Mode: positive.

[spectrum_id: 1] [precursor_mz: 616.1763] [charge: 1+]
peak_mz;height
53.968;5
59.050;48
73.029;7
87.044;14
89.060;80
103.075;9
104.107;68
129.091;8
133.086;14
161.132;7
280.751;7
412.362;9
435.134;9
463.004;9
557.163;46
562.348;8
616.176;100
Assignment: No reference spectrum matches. Candidate ion formulas, none certain: C28H30N3O13+ 0.26. Small ions: 161.132 C12H17+, 133.086 C6H13O3+, 129.091 C7H13O2+, 104.107 C5H14NO+, 103.075 C5H11O2+, 89.060 C4H9O2+, 87.044 C4H7O2+, 73.029 C3H5O2+, 59.050 C3H7O+. Often a marker: 133.086 (polyethylene glycol unit), 104.107 (choline), 89.060 (polyethylene glycol unit); isomers are possible. Eluted at 387 s.

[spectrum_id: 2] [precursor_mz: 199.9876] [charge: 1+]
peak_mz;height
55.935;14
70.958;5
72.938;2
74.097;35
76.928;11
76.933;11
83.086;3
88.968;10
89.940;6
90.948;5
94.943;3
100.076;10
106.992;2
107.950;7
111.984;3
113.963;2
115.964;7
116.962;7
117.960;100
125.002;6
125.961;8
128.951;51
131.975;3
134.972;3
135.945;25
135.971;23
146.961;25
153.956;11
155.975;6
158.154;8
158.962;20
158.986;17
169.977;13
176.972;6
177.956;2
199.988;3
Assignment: Reads as inorganic or metal-containing ion. Eluted at 393 s.

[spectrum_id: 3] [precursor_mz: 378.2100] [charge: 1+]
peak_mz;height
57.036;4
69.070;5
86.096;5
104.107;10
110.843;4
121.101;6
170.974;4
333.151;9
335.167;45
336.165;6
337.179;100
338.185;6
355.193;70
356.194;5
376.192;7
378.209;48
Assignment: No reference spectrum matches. No confident formula. Small ions: 121.101 C9H13+, 104.107 C5H14NO+, 86.096 C5H12N+, 69.070 C5H9+. Eluted at 386 s.

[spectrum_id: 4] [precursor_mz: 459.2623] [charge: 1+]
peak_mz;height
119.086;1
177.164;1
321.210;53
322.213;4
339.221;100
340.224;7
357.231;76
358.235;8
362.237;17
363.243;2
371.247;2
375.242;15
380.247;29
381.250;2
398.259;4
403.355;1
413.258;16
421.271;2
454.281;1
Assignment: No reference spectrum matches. Candidate ion formulas, none certain: C21H39N4O5S+ 0.13. Precursor loses CH2O2 to 413.258. Eluted at 387 s.

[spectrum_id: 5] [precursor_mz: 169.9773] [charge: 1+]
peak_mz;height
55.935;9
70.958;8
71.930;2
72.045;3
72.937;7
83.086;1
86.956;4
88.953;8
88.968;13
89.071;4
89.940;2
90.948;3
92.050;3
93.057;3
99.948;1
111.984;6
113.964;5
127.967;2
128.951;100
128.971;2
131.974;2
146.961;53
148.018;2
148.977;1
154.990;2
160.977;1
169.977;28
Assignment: Reads as inorganic or metal-containing ion. Eluted at 391 s.

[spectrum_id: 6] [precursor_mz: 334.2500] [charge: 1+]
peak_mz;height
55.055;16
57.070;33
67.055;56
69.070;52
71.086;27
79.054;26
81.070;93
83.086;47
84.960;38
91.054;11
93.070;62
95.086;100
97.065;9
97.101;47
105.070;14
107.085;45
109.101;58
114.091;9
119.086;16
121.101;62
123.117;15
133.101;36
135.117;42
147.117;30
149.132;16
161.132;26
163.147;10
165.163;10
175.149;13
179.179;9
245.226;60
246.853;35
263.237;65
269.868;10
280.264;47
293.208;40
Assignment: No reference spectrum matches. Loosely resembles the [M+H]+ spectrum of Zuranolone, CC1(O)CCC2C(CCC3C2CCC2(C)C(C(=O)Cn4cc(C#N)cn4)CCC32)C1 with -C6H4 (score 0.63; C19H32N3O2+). No confident formula. Small ions: 163.147 C12H19+, 161.132 C12H17+, 149.132 C11H17+, 147.117 C11H15+, 135.117 C10H15+, 133.101 C10H13+, 123.117 C9H15+, 121.101 C9H13+, 119.086 C9H11+, 114.091 C6H12NO+, 109.101 C8H13+, 107.085 C8H11+, 105.070 C8H9+, 97.101 C7H13+, 97.065 C6H9O+, 95.086 C7H11+, 93.070 C7H9+, 91.054 C7H7+, 83.086 C6H11+, 81.070 C6H9+, 79.054 C6H7+, 71.086 C5H11+, 69.070 C5H9+, 67.055 C5H7+, 57.070 C4H9+, 55.055 C4H7+. Eluted at 390 s.

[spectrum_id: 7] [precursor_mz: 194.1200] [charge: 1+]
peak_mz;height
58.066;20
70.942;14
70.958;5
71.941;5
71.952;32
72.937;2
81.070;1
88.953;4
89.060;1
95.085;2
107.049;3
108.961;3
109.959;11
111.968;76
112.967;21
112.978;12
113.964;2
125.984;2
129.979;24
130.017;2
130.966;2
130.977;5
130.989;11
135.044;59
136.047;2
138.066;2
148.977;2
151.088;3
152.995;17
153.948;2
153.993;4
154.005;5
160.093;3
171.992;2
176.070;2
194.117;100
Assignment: Ion C11H16NO2+, likely [M+H]+ of C11H15NO2; structure open. Some main peaks are unassigned, so the spectrum may be mixed. Eluted at 385 s.

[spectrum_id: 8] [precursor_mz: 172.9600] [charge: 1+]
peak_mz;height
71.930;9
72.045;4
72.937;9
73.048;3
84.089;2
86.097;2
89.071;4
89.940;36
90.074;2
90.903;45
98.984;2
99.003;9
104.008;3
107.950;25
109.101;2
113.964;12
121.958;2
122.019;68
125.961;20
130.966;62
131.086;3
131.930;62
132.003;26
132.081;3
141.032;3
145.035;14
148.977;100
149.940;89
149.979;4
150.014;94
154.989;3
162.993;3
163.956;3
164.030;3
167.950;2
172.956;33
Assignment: Reads as inorganic or metal-containing ion. Eluted at 384 s.

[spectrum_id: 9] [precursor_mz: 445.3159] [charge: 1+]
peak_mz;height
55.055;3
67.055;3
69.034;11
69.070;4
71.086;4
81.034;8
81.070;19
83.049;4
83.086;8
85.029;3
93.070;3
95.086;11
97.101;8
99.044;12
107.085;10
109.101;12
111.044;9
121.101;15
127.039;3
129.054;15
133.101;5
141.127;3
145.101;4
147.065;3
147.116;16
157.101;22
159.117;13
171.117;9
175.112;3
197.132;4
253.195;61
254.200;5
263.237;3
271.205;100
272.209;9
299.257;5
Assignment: Tentative composition C24H45O7+. This scan alone may not settle the call. Eluted at 388 s.

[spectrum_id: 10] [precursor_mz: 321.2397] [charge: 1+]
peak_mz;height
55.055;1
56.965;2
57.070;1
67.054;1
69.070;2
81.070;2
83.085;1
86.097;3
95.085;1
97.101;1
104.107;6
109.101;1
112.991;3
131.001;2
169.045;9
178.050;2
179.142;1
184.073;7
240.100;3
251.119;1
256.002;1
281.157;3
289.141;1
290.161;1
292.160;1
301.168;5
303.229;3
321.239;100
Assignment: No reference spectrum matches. No confident formula. Precursor loses H2O to 303.229. Small ions: 109.101 C8H13+, 104.107 C5H14NO+, 97.101 C7H13+, 95.085 C7H11+, 86.097 C5H12N+, 83.085 C6H11+, 81.070 C6H9+, 69.070 C5H9+, 67.054 C5H7+, 57.070 C4H9+, 55.055 C4H7+. Often a marker: 104.107 (choline); isomers are possible. Eluted at 386 s.

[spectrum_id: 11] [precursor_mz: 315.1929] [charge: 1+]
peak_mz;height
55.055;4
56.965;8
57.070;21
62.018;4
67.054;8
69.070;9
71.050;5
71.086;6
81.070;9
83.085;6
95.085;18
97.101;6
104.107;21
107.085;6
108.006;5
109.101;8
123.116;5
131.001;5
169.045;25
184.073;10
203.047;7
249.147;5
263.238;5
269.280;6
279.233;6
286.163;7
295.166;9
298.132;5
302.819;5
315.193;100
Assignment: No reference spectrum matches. No confident formula. Small ions: 123.116 C9H15+, 109.101 C8H13+, 107.085 C8H11+, 104.107 C5H14NO+, 97.101 C7H13+, 95.085 C7H11+, 83.085 C6H11+, 81.070 C6H9+, 71.086 C5H11+, 71.050 C4H7O+, 69.070 C5H9+, 67.054 C5H7+, 57.070 C4H9+, 55.055 C4H7+. Often a marker: 104.107 (choline); isomers are possible. Eluted at 394 s.

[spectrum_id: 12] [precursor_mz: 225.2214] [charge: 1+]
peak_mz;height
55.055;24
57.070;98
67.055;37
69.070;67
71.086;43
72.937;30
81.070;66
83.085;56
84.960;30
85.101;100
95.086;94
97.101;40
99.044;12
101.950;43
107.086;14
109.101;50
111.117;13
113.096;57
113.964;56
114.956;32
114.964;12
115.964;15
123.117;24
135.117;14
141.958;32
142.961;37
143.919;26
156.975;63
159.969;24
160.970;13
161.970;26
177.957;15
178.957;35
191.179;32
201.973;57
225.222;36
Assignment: Ion formula C15H29O+; adduct and structure open. This scan alone may not settle the call. Eluted at 389 s.
Annotated peaks: 55.055 = C4H7+; 57.070 = C4H9+; 67.055 = C5H7+; 69.070 = C5H9+; 71.086 = C5H11+; 81.070 = C6H9+; 83.085 = C6H11+; 85.101 = C6H13+; 95.086 = C7H11+; 97.101 = C7H13+; 107.086 = C8H11+; 109.101 = C8H13+; 111.117 = C8H15+; 113.096 = C7H13O+; 123.117 = C9H15+; 191.179 = C14H23+ (CH6O lost); 225.222 = C15H29O+ precursor

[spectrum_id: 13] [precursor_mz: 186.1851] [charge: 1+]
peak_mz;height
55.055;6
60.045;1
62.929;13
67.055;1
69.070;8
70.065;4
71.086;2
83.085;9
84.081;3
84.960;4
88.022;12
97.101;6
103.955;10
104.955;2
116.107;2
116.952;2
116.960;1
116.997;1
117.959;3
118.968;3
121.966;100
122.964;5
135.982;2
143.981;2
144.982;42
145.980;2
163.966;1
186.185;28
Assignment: Tentative composition C11H24NO+. The call may need more than this one scan. Some main peaks are unassigned, so the spectrum may be mixed. Eluted at 394 s.

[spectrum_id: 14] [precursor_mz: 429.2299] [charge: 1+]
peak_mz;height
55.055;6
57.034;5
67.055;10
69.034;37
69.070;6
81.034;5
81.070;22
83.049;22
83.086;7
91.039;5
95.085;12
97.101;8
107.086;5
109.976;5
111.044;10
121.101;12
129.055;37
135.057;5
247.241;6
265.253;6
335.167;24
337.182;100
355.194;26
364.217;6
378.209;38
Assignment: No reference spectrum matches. No confident formula. Small ions: 129.055 C6H9O3+, 121.101 C9H13+, 111.044 C6H7O2+, 107.086 C8H11+, 97.101 C7H13+, 95.085 C7H11+, 91.039 C3H7O3+, 83.086 C6H11+, 83.049 C5H7O+, 81.070 C6H9+, 81.034 C5H5O+, 69.070 C5H9+, 69.034 C4H5O+, 67.055 C5H7+, 55.055 C4H7+. Eluted at 388 s.

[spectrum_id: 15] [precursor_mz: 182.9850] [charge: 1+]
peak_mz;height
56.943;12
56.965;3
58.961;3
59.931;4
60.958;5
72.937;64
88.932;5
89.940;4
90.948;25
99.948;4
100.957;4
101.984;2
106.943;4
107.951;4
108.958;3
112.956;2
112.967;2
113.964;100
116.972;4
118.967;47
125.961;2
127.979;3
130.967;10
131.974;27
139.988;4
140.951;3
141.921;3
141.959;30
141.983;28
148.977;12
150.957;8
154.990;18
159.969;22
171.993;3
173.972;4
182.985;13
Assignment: Reads as inorganic or metal-containing ion. Eluted at 392 s.

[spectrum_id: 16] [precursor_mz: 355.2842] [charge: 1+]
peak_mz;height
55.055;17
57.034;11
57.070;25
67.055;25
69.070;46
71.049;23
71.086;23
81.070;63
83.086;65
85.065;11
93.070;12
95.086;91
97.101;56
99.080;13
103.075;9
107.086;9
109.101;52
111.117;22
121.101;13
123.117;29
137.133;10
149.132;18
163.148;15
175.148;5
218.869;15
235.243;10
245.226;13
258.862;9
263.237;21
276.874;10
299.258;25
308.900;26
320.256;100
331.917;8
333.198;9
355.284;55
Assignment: Ion formula C21H39O4+; adduct and structure open. Eluted at 391 s.
Annotated peaks: 55.055 = C4H7+; 57.034 = C3H5O+; 57.070 = C4H9+; 67.055 = C5H7+; 69.070 = C5H9+; 71.049 = C4H7O+; 71.086 = C5H11+; 81.070 = C6H9+; 83.086 = C6H11+; 85.065 = C5H9O+; 93.070 = C7H9+; 95.086 = C7H11+; 97.101 = C7H13+; 99.080 = C6H11O+; 103.075 = C5H11O2+; 107.086 = C8H11+; 109.101 = C8H13+; 111.117 = C8H15+; 121.101 = C9H13+; 123.117 = C9H15+; 137.133 = C10H17+; 149.132 = C11H17+; 163.148 = C12H19+; 175.148 = C13H19+; 235.243 = C17H31+; 245.226 = C18H29+; 263.237 = C18H31O+ (C3H8O3 lost); 299.258 = C18H35O3+ (C3H4O lost); 355.284 = C21H39O4+ precursor

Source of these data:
Organism: Mus musculus
Mass spectrometer: Q Exactive
Sample: method: C18 reverse phase, positive mode, Q Exactive; extract: methanol-water (4:1); strain: C57BL/6N; material: serum; treatment: sleep deprivation
Title: ONR Primary - plasma
Repository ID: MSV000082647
